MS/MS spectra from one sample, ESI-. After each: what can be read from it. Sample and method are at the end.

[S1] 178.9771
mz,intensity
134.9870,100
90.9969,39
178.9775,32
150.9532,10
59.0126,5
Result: Likely inorganic or metal-containing ion. This scan alone may not settle the call. RT 3.4 min. Energy setting: 40.

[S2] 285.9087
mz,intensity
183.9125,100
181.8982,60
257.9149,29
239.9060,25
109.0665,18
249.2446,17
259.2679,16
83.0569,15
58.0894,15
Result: Likely inorganic or metal-containing ion. RT 3.4 min. Energy setting: 40.

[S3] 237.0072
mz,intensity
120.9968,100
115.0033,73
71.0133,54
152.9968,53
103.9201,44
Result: Composition C7H9O7S-; not identified further. The spectrum may be mixed. RT 3.4 min. Energy setting: 40.

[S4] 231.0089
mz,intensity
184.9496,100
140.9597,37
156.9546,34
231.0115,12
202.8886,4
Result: Likely inorganic or metal-containing ion. The spectrum may be mixed. RT 3.4 min. Energy setting: 40.

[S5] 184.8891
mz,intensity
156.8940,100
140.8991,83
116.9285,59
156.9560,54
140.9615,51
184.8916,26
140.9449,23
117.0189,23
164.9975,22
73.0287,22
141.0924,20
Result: Likely inorganic or metal-containing ion. The spectrum may be mixed. RT 3.5 min. Energy setting: 40.

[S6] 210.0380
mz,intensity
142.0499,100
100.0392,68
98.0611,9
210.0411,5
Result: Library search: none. No formula scored well. RT 3.5 min. Energy setting: 40.

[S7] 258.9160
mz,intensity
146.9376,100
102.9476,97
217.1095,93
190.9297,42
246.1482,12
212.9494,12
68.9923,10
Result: Likely inorganic or metal-containing ion. RT 3.5 min. Energy setting: 40.

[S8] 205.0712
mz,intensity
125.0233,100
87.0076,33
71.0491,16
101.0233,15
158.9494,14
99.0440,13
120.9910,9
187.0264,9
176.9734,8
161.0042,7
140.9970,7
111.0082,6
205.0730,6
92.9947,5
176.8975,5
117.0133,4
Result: Tentative composition C8H13O6-. The spectrum may be mixed. RT 3.5 min. Energy setting: 40.
Fragment ions: m/z 125.0233 C6H5O3- (C2H8O3 lost); m/z 111.0082 C5H3O3- (C3H10O3 lost); m/z 101.0233 C4H5O3-; m/z 99.0440 C5H7O2-; m/z 87.0076 C3H3O3-; m/z 71.0491 C4H7O-

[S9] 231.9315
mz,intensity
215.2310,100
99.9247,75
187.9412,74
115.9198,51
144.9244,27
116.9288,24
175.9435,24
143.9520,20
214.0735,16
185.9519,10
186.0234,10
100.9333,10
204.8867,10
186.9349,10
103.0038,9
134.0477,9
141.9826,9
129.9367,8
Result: Likely inorganic or metal-containing ion. RT 3.5 min. Energy setting: 40.

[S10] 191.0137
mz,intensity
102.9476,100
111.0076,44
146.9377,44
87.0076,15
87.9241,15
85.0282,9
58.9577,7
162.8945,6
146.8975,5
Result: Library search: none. No formula scored well. The spectrum may be mixed. RT 3.5 min. Energy setting: 40.

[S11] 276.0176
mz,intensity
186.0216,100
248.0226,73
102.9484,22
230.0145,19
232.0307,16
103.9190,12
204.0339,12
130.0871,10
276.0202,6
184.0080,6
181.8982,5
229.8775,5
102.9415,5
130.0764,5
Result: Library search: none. Formula candidates: C9H10NO7S- (35% of fragment height). RT 3.5 min. Energy setting: 40.

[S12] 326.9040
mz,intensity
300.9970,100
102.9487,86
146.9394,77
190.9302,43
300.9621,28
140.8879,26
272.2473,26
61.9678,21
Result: Likely inorganic or metal-containing ion. RT 3.5 min. Energy setting: 40.

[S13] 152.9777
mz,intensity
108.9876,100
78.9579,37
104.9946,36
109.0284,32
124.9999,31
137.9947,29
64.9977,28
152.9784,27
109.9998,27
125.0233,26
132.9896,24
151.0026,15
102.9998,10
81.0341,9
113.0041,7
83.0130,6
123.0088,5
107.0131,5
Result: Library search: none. No formula scored well. Neutral losses: CO2 to 108.9876. The spectrum may be mixed. RT 3.5 min. Energy setting: 40.

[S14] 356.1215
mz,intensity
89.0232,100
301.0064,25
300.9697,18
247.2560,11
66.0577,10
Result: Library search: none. Formula candidates: C12H22NO11- (39% of fragment height). RT 3.5 min. Energy setting: 40.

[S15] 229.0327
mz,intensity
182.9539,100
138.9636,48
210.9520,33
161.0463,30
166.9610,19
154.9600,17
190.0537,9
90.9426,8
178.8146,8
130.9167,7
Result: Likely inorganic or metal-containing ion. The spectrum may be mixed. RT 3.5 min. Energy setting: 40.

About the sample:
Organism or sample type: Triticum aestivum
Acquired on: Thermo Q Exactive HF-X Orbitrap
Preparation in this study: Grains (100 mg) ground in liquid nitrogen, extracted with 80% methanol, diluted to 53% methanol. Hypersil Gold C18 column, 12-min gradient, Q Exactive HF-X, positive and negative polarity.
Method: negative polarity, C18
Strain: Zhengmai 7698
Extract: 80% methanol
Material: grain
This injection: cultivar: ZM7698
Title: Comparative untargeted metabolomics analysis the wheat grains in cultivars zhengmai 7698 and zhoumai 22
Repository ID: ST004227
